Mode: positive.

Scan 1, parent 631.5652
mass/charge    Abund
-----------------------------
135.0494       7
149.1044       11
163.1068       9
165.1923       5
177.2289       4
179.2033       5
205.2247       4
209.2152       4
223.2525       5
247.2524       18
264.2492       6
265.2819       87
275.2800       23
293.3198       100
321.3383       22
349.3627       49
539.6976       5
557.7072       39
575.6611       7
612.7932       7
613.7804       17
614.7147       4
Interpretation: Ion formula probably C41H75O4+. Observed at 59.2 min.

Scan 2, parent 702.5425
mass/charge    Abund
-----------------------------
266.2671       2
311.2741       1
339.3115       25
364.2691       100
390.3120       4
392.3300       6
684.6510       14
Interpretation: Ion formula probably C39H77NO7P+. Observed at 59.2 min.

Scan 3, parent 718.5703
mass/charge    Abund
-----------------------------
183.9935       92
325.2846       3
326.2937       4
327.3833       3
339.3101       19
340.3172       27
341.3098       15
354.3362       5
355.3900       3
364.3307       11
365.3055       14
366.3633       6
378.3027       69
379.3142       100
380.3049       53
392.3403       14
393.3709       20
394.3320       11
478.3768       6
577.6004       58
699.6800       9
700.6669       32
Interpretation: Ion formula probably C40H81NO7P+. A better scan would help confirm this. Observed at 59.2 min.

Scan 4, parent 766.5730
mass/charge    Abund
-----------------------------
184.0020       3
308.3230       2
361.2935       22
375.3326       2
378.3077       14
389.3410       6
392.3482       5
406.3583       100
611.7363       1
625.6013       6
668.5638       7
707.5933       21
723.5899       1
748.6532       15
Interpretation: Ion formula C44H81NO7P+; adduct and structure open. A better scan would help confirm this. Confidence 0.96. Observed at 59.3 min.
Peaks:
389.3410 C26H45O2+
668.5638 C43H74NO4+

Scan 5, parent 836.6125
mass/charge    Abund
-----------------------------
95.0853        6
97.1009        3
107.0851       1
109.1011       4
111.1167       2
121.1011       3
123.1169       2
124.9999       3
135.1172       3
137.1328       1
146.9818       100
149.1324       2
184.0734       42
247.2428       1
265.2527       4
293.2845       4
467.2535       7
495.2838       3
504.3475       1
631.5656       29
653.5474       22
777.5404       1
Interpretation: C46H88NNaO8P+; most likely C46H88NO8P as [M+Na]+. No structure assigned. A better scan would help confirm this. Confidence 0.81. Observed at 59.3 min.
Peaks:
95.0853 C7H11+
109.1011 C8H13+
146.9818 C2H5NaO4P+
467.2535 C23H41NaO6P+

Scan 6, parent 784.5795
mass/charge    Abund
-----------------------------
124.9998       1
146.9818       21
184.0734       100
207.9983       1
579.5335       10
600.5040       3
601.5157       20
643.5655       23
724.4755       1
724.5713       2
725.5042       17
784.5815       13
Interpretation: Ion formula probably C42H84NNaO8P+. Another ion of the same compound would help confirm this. Confidence 0.61. Observed at 59.4 min.
Peaks:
146.9818 C2H5NaO4P+
601.5157 C37H70NaO4+
643.5655 C40H76NaO4+
784.5815 C42H84NNaO8P+ precursor

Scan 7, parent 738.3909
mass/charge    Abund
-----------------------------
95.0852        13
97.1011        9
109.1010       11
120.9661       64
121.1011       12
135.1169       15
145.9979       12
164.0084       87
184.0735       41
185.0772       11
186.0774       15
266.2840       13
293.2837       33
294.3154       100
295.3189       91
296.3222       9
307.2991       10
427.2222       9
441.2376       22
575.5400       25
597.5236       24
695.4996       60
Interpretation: By mass alone: 135.1169 C10H15+, 121.1011 C9H13+, 109.1010 C8H13+, 97.1011 C7H13+, 95.0852 C7H11+. Observed at 59.4 min.

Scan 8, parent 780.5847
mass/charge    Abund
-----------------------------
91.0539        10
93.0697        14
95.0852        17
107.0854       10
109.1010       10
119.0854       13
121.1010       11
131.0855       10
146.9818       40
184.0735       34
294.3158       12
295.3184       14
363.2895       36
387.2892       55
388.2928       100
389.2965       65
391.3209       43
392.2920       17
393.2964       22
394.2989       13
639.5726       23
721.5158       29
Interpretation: By mass alone: 131.0855 C10H11+, 121.1010 C9H13+, 119.0854 C9H11+, 109.1010 C8H13+, 107.0854 C8H11+, 95.0852 C7H11+, 93.0697 C7H9+, 91.0539 C7H7+. Observed at 59.4 min.

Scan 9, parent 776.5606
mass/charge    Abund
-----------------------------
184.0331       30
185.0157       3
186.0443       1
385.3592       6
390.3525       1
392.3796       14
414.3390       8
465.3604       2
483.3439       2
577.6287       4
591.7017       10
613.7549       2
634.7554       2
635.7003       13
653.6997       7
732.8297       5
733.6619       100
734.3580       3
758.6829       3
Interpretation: Ion formula probably C45H79NO7P+. A better scan would help confirm this. Much of the strong signal is not assigned to this ion. Observed at 59.5 min.

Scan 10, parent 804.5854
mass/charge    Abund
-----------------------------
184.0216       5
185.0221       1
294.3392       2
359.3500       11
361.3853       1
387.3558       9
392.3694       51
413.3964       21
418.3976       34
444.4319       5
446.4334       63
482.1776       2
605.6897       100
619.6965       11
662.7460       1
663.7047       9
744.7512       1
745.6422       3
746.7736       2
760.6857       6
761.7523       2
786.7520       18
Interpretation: Ion formula C47H83NO7P+; adduct and structure open. A better scan would help confirm this. Much of the strong signal is not assigned to this ion. Observed at 59.5 min.

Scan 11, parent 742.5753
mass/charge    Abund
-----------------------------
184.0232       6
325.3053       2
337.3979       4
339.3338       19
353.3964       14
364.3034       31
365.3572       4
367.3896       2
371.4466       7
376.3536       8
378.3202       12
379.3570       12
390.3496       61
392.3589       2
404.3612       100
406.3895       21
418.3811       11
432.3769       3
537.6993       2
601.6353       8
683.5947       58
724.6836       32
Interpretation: Ion formula probably C42H81NO7P+. A better scan would help confirm this. Observed at 59.6 min.

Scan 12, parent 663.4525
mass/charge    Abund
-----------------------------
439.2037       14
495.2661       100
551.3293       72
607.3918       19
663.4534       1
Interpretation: [M+H]+ of C42H63O4P; probably Tris(2,4-di-tert-butylphenyl)phosphate, CC(C)(C)c1ccc(OP(=O)(Oc2ccc(C(C)(C)C)cc2C(C)(C)C)Oc2ccc(C(C)(C)C)cc2C(C)(C)C)c(C(C)(C)C)c1 or a near isomer. Confidence 0.75. Observed at 59.7 min.
Peaks:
439.2037 C26H32O4P+
495.2661 C30H40O4P+
551.3293 C34H48O4P+
607.3918 C38H56O4P+
663.4534 C42H64O4P+ precursor
Candidates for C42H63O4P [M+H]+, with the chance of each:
Tris(2,4-di-tert-butylphenyl)phosphate, CC(C)(C)c1ccc(OP(=O)(Oc2ccc(C(C)(C)C)cc2C(C)(C)C)Oc2ccc(C(C)(C)C)cc2C(C)(C)C)c(C(C)(C)C)c1 0.40
tris(3,5-ditert-butylphenyl) phosphate, CC(C)(C)c1cc(OP(=O)(Oc2cc(C(C)(C)C)cc(C(C)(C)C)c2)Oc2cc(C(C)(C)C)cc(C(C)(C)C)c2)cc(C(C)(C)C)c1 0.04
none of these 0.56

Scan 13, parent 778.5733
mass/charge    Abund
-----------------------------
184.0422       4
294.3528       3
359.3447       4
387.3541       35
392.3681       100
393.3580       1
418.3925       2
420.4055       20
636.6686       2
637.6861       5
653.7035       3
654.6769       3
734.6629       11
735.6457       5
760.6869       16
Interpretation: Ion formula probably C45H81NO7P+. A better scan would help confirm this. Observed at 59.7 min.

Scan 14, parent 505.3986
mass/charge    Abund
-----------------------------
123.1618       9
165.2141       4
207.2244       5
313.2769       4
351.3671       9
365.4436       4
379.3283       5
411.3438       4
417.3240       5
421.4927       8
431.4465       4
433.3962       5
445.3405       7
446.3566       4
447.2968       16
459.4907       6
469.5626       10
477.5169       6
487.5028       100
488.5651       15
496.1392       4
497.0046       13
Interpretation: Ion formula probably C30H53N2O4+. A better scan would help confirm this. Much of the strong signal is not assigned to this ion. Observed at 59.8 min.

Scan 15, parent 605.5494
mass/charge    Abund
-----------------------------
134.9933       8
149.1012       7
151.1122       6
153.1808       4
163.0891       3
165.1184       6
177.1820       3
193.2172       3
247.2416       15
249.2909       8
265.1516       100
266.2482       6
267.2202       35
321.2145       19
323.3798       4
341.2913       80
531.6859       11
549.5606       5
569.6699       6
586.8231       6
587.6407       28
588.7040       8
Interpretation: Ion formula probably C39H73O4+. Much of the strong signal is not assigned to this ion. Observed at 59.9 min.

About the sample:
Source: Homo sapiens
Acquired on: LTQ Orbitrap Velos
Method: lipidomics, positive mode
Time: 0 hours
Treatment: MERS-CoV delta4b mutant infection
Material: Calu-3 2B4 cells
Dataset: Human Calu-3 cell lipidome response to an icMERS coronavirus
